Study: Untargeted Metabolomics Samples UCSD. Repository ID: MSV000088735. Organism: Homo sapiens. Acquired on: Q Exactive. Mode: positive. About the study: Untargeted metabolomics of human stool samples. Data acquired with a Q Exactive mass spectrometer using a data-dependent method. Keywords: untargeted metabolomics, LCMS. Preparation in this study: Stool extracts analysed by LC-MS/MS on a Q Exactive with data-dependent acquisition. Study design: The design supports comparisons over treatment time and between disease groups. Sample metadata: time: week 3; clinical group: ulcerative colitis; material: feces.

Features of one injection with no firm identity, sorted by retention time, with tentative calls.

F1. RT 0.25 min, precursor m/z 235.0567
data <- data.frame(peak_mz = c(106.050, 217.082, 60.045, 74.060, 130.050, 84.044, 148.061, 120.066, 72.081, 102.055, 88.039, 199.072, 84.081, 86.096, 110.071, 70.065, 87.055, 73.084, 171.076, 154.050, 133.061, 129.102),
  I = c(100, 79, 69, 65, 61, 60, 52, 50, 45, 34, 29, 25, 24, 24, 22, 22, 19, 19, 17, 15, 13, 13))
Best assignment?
Tentative composition C6H13KN4NaO2+. Another ion of the same compound would help confirm this. (p = 0.75).
Annotated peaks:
- 129.102: C6H13N2O+
- 110.071: C5H8N3+
- 102.055: C4H8NO2+
- 88.039: C3H6NO2+
- 87.055: C3H7N2O+
- 86.096: C5H12N+
- 84.081: C5H10N+
- 84.044: C4H6NO+
- 74.060: C3H8NO+
- 72.081: C4H10N+
- 70.065: C4H8N+
- 60.045: C2H6NO+

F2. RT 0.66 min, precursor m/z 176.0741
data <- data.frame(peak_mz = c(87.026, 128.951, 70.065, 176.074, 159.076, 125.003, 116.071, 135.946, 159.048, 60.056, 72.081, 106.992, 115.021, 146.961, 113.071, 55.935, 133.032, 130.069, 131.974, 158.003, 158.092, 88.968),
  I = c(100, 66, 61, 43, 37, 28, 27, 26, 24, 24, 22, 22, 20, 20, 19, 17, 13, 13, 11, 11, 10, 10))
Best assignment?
Tentative composition C7H14NO2S+. (p = 0.53).
Candidates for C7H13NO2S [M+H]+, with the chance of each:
- 2,5,5-trimethylthiazolidine-4-carboxylic acid, CC1NC(C(=O)O)C(C)(C)S1 0.45
- none of these 0.55
Annotated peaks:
- 176.074: C7H14NO2S+ precursor
- 159.048: C7H11O2S+ (NH3 lost)
- 133.032: C5H9O2S+ (C2H5N lost)
- 130.069: C6H12NS+ (CH2O2 lost)
- 116.071: C5H10NO2+ (C2H4S lost)
- 115.021: C5H7OS+ (C2H7NO lost)
- 88.968: C2HO2S+ (C5H13N lost)
- 87.026: C4H7S+ (C3H7NO2 lost)
- 72.081: C4H10N+
- 70.065: C4H8N+

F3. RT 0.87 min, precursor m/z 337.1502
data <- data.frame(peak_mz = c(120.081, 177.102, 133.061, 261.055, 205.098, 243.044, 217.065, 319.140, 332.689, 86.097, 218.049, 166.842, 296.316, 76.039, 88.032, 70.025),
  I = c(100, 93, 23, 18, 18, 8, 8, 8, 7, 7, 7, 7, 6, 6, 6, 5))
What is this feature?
[M+H]+ of C15H20N4O5; a weak lead is NCC(=O)NC(Cc1ccccc1)C(=O)NCC(=O)NCC(=O)O or something close to it. Likely class: Polypeptides. (p = 0.66).
Candidates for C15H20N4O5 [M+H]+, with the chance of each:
- NCC(=O)NC(Cc1ccccc1)C(=O)NCC(=O)NCC(=O)O 0.66
- none of these 0.34
Annotated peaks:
- 319.140: C15H19N4O4+ (H2O lost)
- 205.098: C11H13N2O2+
- 177.102: C10H13N2O+
- 133.061: C4H9N2O3+
- 120.081: C8H10N+
- 86.097: C5H12N+
- 76.039: C2H6NO2+

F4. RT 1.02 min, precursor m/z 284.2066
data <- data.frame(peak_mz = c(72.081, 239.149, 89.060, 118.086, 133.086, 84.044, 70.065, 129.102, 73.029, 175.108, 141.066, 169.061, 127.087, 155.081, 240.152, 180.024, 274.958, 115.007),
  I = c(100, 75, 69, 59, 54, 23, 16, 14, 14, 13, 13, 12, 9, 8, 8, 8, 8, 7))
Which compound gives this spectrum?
Composition C12H30NO6+; not identified further. Likely class: Organooxygen compounds. A better scan would help confirm this. (p = 0.92).
Annotated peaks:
- 239.149: C10H23O6+ (C2H7N lost)
- 133.086: C6H13O3+
- 89.060: C4H9O2+
- 73.029: C3H5O2+

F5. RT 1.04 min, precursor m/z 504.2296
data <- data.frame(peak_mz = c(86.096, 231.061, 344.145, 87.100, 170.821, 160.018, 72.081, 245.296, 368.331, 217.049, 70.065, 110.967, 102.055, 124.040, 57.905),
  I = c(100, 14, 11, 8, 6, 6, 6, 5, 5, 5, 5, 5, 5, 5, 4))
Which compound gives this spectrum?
C20H34N5O10+; most likely C20H33N5O10 as [M+H]+. No structure assigned. A better scan would help confirm this. (p = 0.88).
Annotated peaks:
- 344.145: C14H22N3O7+
- 231.061: C8H11N2O6+
- 217.049: C12H9O4+
- 124.040: C6H6NO2+
- 102.055: C4H8NO2+
- 86.096: C5H12N+
- 72.081: C4H10N+
- 70.065: C4H8N+

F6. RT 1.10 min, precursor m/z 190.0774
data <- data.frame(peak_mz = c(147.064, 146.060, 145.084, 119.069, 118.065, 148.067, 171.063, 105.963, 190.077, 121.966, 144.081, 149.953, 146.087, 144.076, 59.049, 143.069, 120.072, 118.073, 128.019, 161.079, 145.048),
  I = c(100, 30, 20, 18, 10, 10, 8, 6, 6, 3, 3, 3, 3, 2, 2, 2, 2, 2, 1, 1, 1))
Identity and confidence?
Reads as siloxane background ion. (p = 0.95)

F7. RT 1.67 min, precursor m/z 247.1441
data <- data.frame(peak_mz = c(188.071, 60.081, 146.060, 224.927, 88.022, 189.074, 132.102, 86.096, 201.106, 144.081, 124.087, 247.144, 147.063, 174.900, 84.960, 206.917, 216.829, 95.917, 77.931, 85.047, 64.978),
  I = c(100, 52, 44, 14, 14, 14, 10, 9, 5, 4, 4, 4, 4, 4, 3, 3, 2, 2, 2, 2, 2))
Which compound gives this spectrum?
[M]+ of C14H19N2O2, probably Hypaphorine, C[N+](C)(C)C(Cc1c[nH]c2ccccc12)C(=O)O. Likely class: Carboxylic acids and derivatives. (p = 0.88).
Candidates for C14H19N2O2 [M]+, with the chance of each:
- Hypaphorine, C[N+](C)(C)C(Cc1c[nH]c2ccccc12)C(=O)O 0.88
- none of these 0.12
Annotated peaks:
- 247.144: C14H19N2O2+ precursor
- 188.071: C11H10NO2+ (C3H9N lost)
- 146.060: C9H8NO+
- 144.081: C10H10N+
- 132.102: C6H14NO2+
- 86.096: C5H12N+
- 60.081: C3H10N+ protonated trimethylamine

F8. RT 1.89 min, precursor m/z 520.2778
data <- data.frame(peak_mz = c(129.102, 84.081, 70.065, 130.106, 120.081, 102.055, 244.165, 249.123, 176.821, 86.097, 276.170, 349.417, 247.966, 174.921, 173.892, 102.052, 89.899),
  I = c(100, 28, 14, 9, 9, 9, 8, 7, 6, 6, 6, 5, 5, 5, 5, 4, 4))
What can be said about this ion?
By mass alone: 129.102 C6H13N2O+, 120.081 C8H10N+, 102.055 C4H8NO2+, 86.097 C5H12N+, 84.081 C5H10N+, 70.065 C4H8N+. Commonly read as 84.081 (lysine or pipecolate immonium), though other structures fit.

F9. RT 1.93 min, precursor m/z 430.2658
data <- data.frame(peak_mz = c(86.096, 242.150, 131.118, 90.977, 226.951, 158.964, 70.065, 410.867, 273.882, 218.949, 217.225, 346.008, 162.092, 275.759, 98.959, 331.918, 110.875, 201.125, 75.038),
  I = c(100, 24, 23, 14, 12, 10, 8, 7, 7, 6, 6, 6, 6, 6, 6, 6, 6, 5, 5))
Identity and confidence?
C19H36N5O6+; most likely C19H35N5O6 as [M+H]+. No structure assigned. Likely class: Carboxylic acids and derivatives. A better scan would help confirm this. (p = 0.91).
Candidates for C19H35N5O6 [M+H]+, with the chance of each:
- CC(C)CC(N)C(=O)NC(CCC(N)=O)C(=O)NC(C)C(=O)NC(C(=O)O)C(C)C 0.21
- CCC(C)C(N)C(=O)NC(CCC(N)=O)C(=O)NC(C)C(=O)NC(C(=O)O)C(C)C (in silico) 0.13
- none of these 0.66
Annotated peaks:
- 242.150: C11H20N3O3+
- 162.092: C10H12NO+
- 131.118: C6H15N2O+
- 86.096: C5H12N+
- 70.065: C4H8N+

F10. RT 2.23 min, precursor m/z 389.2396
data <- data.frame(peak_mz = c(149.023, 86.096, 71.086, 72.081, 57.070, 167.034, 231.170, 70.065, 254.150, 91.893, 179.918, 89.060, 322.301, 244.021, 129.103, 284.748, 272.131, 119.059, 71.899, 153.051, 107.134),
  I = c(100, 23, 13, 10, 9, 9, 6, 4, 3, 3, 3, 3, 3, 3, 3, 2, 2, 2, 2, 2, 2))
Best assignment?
C17H33N4O6+; most likely C17H32N4O6 as [M+H]+. No structure assigned. A better scan would help confirm this. (p = 0.91).
Annotated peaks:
- 231.170: C11H23N2O3+
- 167.034: C8H7O4+
- 149.023: C8H5O3+
- 86.096: C5H12N+
- 72.081: C4H10N+
- 71.086: C5H11+
- 70.065: C4H8N+
- 57.070: C4H9+

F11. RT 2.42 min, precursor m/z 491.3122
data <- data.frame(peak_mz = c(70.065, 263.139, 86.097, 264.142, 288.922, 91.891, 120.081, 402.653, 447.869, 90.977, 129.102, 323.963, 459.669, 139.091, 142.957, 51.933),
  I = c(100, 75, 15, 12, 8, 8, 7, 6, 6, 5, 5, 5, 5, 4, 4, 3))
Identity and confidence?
By mass alone: 129.102 C6H13N2O+, 120.081 C8H10N+, 86.097 C5H12N+, 70.065 C4H8N+. Commonly read as 86.097 (leucine or isoleucine immonium), 70.065 (proline immonium), though other structures fit. Formula candidates: C27H43N2O6+ 0.14.

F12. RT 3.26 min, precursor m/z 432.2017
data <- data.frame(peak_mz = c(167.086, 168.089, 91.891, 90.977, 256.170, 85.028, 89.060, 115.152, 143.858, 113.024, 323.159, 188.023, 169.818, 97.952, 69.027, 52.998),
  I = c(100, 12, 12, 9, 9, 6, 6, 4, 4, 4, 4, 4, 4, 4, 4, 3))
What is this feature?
By mass alone: 89.060 C4H9O2+, 85.028 C4H5O2+. Formula candidates: C23H30NO7+ 0.44. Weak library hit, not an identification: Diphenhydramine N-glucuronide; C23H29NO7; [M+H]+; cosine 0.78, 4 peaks.

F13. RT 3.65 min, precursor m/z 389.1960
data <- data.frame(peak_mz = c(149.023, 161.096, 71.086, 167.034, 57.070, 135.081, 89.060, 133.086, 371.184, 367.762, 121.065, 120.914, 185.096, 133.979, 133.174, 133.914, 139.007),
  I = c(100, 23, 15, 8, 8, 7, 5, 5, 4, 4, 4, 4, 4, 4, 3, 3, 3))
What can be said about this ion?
Composition C22H29O6+; not identified further. Likely class: Steroids and steroid derivatives. A better scan would help confirm this. (p = 0.97).
Annotated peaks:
- 167.034: C8H7O4+
- 161.096: C11H13O+
- 149.023: C8H5O3+
- 135.081: C9H11O+
- 71.086: C5H11+
- 57.070: C4H9+

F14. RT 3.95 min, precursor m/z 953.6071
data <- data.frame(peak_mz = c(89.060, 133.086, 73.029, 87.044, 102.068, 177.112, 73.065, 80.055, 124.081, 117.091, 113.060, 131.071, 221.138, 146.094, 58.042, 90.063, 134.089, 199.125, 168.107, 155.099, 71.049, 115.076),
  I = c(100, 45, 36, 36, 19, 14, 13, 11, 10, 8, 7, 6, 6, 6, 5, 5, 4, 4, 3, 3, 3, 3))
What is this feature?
Tentatively glycocholic acid, CC(CCC(=O)NCC(=O)O)C1CCC2C3C(O)CC4CC(O)CCC4(C)C3CC(O)C12C (C26H43NO6, [2M+Na]+). Another ion of the same compound would help confirm this. (p = 0.67).
Annotated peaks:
- 146.094: C8H13NNa+
- 131.071: C6H11O3+
- 117.091: C6H13O2+
- 113.060: C6H9O2+
- 87.044: C4H7O2+
- 73.065: C4H9O+
- 73.029: C3H5O2+

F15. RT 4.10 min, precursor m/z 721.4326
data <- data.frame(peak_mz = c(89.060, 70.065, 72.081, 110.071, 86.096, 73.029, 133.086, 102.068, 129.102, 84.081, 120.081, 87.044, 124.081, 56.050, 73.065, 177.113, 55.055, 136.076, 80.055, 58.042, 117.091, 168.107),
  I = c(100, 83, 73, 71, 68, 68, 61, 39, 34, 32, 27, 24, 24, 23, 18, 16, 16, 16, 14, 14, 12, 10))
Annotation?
By mass alone: 133.086 C6H13O3+, 129.102 C6H13N2O+, 120.081 C8H10N+, 117.091 C6H13O2+, 110.071 C5H8N3+, 89.060 C4H9O2+, 87.044 C4H7O2+, 86.096 C5H12N+, 84.081 C5H10N+, 73.065 C4H9O+, 73.029 C3H5O2+, 72.081 C4H10N+, 70.065 C4H8N+. Commonly read as 133.086 (polyethylene glycol unit), 120.081 (phenylalanine immonium), 110.071 (histidine immonium), though other structures fit.

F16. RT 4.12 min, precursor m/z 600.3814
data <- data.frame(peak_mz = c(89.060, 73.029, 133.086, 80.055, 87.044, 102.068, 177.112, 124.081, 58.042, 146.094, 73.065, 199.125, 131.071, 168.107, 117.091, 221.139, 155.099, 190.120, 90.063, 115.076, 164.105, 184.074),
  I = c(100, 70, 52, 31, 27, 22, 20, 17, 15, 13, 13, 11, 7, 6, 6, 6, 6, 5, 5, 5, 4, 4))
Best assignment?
By mass alone: 133.086 C6H13O3+, 131.071 C6H11O3+, 117.091 C6H13O2+, 89.060 C4H9O2+, 87.044 C4H7O2+, 73.065 C4H9O+, 73.029 C3H5O2+. Commonly read as 133.086 (polyethylene glycol unit), 89.060 (polyethylene glycol unit), though other structures fit.

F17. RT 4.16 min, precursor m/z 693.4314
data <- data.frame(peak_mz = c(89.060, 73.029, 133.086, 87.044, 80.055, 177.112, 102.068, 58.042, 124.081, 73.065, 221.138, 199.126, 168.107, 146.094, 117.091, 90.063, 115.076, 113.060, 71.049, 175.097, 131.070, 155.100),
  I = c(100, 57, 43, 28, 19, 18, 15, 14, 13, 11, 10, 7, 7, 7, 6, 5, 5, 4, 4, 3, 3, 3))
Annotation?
By mass alone: 133.086 C6H13O3+, 117.091 C6H13O2+, 89.060 C4H9O2+, 87.044 C4H7O2+, 73.065 C4H9O+, 73.029 C3H5O2+. Commonly read as 133.086 (polyethylene glycol unit), 89.060 (polyethylene glycol unit), though other structures fit.

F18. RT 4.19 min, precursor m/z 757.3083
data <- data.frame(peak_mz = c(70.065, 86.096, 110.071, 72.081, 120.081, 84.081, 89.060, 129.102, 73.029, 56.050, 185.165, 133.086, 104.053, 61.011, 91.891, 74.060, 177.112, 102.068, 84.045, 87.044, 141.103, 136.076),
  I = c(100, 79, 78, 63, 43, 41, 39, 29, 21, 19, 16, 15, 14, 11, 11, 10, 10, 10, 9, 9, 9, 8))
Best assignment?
By mass alone: 141.103 C7H13N2O+, 136.076 C8H10NO+, 133.086 C6H13O3+, 129.102 C6H13N2O+, 120.081 C8H10N+, 110.071 C5H8N3+, 89.060 C4H9O2+, 87.044 C4H7O2+, 86.096 C5H12N+, 84.081 C5H10N+, 84.045 C4H6NO+, 74.060 C3H8NO+, 73.029 C3H5O2+, 72.081 C4H10N+, 70.065 C4H8N+. Commonly read as 133.086 (polyethylene glycol unit), 120.081 (phenylalanine immonium), 110.071 (histidine immonium), though other structures fit.

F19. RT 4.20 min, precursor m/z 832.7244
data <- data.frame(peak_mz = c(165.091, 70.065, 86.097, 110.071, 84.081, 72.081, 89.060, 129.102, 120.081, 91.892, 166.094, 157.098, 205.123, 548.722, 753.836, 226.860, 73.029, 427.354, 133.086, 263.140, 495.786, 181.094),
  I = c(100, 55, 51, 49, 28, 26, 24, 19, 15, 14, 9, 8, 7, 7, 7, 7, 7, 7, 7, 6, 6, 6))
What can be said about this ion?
By mass alone: 165.091 C10H13O2+, 133.086 C6H13O3+, 129.102 C6H13N2O+, 120.081 C8H10N+, 110.071 C5H8N3+, 89.060 C4H9O2+, 86.097 C5H12N+, 84.081 C5H10N+, 73.029 C3H5O2+, 72.081 C4H10N+, 70.065 C4H8N+. Commonly read as 120.081 (phenylalanine immonium), 110.071 (histidine immonium), 89.060 (polyethylene glycol unit), though other structures fit.

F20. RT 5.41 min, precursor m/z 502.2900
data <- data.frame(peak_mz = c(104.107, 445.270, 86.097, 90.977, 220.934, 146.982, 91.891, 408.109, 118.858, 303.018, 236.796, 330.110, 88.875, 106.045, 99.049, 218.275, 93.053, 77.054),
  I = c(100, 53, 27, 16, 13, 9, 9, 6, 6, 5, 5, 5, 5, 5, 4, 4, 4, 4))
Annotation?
A weak lead: LPC 15:1, C23H46NO7P, [M+Na]+. (p = 0.70).
Annotated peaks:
- 445.270: C21H43NaO6P+ (C2H3NO lost)
- 146.982: C2H5NaO4P+
- 104.107: C5H14NO+
- 86.097: C5H12N+

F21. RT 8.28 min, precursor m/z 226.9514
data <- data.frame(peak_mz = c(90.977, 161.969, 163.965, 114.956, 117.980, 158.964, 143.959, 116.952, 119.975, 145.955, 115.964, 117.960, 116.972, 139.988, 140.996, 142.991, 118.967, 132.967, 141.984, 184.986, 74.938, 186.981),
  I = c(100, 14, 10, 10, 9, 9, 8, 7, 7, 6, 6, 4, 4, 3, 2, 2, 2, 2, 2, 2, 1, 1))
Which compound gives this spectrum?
Reads as inorganic or metal-containing ion. (p = 0.80)

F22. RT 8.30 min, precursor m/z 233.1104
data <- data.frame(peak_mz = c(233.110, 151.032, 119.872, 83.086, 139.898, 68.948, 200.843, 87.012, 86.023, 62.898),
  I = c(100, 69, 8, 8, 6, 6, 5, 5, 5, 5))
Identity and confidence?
C13H17N2S+; most likely C13H16N2S as [M+H]+. No structure assigned. (p = 0.72).
Candidates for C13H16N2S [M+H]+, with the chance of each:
- N-Cyclohexyl-1,3-benzothiazol-2-amine, c1ccc2sc(NC3CCCCC3)nc2c1 0.16
- none of these 0.84
Annotated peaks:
- 233.110: C13H17N2S+ precursor
- 151.032: C7H7N2S+ (C6H10 lost)
- 83.086: C6H11+
